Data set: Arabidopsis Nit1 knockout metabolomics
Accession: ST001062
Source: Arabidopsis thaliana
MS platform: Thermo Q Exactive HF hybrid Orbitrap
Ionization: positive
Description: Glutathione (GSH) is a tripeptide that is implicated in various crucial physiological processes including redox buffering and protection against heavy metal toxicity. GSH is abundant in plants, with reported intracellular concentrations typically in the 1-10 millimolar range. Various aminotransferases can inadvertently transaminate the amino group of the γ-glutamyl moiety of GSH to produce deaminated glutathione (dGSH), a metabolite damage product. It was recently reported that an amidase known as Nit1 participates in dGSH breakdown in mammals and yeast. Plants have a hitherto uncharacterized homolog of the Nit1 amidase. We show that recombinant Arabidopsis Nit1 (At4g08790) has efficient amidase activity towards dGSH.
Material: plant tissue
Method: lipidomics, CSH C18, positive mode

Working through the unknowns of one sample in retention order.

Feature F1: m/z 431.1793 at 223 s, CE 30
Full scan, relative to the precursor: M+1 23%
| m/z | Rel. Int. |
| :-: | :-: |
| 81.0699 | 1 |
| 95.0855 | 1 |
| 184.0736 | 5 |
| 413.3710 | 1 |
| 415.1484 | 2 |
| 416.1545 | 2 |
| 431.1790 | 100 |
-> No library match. No formula scored well. Fragments with one fitting formula: 95.0855 C7H11+, 81.0699 C6H9+.

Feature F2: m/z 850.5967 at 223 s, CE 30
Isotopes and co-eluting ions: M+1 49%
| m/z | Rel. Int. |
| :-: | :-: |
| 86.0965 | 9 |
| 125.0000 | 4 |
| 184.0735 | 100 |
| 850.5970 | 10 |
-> C48H85NO9P+; most likely C48H84NO9P as [M+H]+. No structure assigned. Likely class: Glycerophospholipids. Estimated probability 0.89.
Peaks:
  m/z 850.5970 precursor
  m/z 184.0735 C5H15NO4P+
  m/z 125.0000 C2H6O4P+
  m/z 86.0965 C5H12N+

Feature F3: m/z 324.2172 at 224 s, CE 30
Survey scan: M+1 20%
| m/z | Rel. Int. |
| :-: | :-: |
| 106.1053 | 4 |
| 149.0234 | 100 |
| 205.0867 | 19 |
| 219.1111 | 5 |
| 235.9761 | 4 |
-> Likely Dipentyl phthalate, CCCCCOC(=O)c1ccccc1C(=O)OCCCCC or a close isomer (C18H26O4, [M+NH4]+). Estimated probability 0.81.
Peaks:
  m/z 149.0234 C8H5O3+
Chance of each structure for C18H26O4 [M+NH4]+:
  12% Dipentyl phthalate, CCCCCOC(=O)c1ccccc1C(=O)OCCCCC
  9% 1-O-butyl 2-O-hexyl benzene-1,2-dicarboxylate, CCCCCCOC(=O)c1ccccc1C(=O)OCCCC
  6% CCCCOC(=O)c1ccccc1C(=O)OCC(CC)CC
  5% CC(C)CCCOC(=O)c1ccccc1C(=O)OCC(C)C
  4% 1-O-hexyl 2-O-(2-methylpropyl) benzene-1,2-dicarboxylate, CCCCCCOC(=O)c1ccccc1C(=O)OCC(C)C
  64% something else
